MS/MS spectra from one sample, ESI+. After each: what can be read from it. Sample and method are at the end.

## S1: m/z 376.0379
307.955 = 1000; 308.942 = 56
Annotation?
Tentative composition C15H17Cl3N3O2+. A better scan would help confirm this. Some main peaks are unassigned, so the spectrum may be mixed. Eluted at 11.1 min. Energy setting: 35.

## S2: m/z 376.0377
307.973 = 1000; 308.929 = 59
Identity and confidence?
[M+H]+ of C15H16Cl3N3O2, probably Prochloraz, CCCN(CCOc1c(Cl)cc(Cl)cc1Cl)C(=O)n1ccnc1. A better scan would help confirm this. Eluted at 11.2 min. Energy setting: 35.
Peak assignments: m/z 307.973 C10H9Cl3N3O2+ loss of C5H8
Chance of each structure for C15H16Cl3N3O2 [M+H]+: 0.83 Prochloraz, CCCN(CCOc1c(Cl)cc(Cl)cc1Cl)C(=O)n1ccnc1; 0.17 none of these

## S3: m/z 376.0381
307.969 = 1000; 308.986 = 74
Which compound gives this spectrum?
[M+H]+ of C15H16Cl3N3O2, probably Prochloraz, CCCN(CCOc1c(Cl)cc(Cl)cc1Cl)C(=O)n1ccnc1. A better scan would help confirm this. Eluted at 11.3 min. Energy setting: 35.
Chance of each structure for C15H16Cl3N3O2 [M+H]+: 0.83 Prochloraz, CCCN(CCOc1c(Cl)cc(Cl)cc1Cl)C(=O)n1ccnc1; 0.17 none of these

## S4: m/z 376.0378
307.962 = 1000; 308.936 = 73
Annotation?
Tentative composition C15H17Cl3N3O2+. A better scan would help confirm this. Some main peaks are unassigned, so the spectrum may be mixed. Eluted at 11.2 min. Energy setting: 35.

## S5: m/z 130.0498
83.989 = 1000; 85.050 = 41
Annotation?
Tentative composition C5H8NO3+. A better scan would help confirm this. Some main peaks are unassigned, so the spectrum may be mixed. Eluted at 11.2 min. Energy setting: 35.

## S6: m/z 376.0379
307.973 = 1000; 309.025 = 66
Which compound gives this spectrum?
[M+H]+ of C15H16Cl3N3O2, probably Prochloraz, CCCN(CCOc1c(Cl)cc(Cl)cc1Cl)C(=O)n1ccnc1. A better scan would help confirm this. Eluted at 11.1 min. Energy setting: 35.
Peak assignments: m/z 307.973 C10H9Cl3N3O2+ loss of C5H8
Chance of each structure for C15H16Cl3N3O2 [M+H]+: 0.83 Prochloraz, CCCN(CCOc1c(Cl)cc(Cl)cc1Cl)C(=O)n1ccnc1; 0.17 none of these

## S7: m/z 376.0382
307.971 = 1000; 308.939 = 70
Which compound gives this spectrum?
Tentative composition C15H17Cl3N3O2+. A better scan would help confirm this. Some main peaks are unassigned, so the spectrum may be mixed. Eluted at 11.2 min. Energy setting: 35.

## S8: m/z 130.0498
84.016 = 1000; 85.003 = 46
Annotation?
Tentative composition C5H8NO3+. A better scan would help confirm this. Some main peaks are unassigned, so the spectrum may be mixed. Eluted at 11.1 min. Energy setting: 35.

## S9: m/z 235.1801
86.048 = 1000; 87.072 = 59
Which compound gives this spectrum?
Tentative composition C14H23N2O+. Eluted at 11.3 min. Energy setting: 35.

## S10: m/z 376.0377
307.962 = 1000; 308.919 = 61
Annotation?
Tentative composition C15H17Cl3N3O2+. A better scan would help confirm this. Some main peaks are unassigned, so the spectrum may be mixed. Eluted at 11.1 min. Energy setting: 35.

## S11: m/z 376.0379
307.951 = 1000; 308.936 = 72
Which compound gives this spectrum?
The ion is C15H17Cl3N3O2+. A better scan would help confirm this. Some main peaks are unassigned, so the spectrum may be mixed. Eluted at 11.2 min. Energy setting: 35.

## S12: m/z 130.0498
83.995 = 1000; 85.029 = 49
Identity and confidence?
Tentative composition C5H8NO3+. A better scan would help confirm this. Some main peaks are unassigned, so the spectrum may be mixed. Eluted at 11.2 min. Energy setting: 35.

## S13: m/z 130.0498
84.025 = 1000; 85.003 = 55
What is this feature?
Tentative composition C5H8NO3+. Some main peaks are unassigned, so the spectrum may be mixed. Eluted at 11.1 min. Energy setting: 35.

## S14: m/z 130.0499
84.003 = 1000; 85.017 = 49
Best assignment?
Tentative composition C5H8NO3+. Some main peaks are unassigned, so the spectrum may be mixed. Eluted at 11.1 min. Energy setting: 35.

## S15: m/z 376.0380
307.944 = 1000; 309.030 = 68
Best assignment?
The ion is C15H17Cl3N3O2+. A better scan would help confirm this. Some main peaks are unassigned, so the spectrum may be mixed. Eluted at 11.3 min. Energy setting: 35.

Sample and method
Source given for the study: Cucurbita maxima
Acquired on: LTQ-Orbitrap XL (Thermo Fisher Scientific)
This injection: organism: Cucurbita maxima; isolate: KDRI2022_SE67_CM0001; treatment: boiled; tissue: fruit
Data set: LC-MS analysis of boiled squash
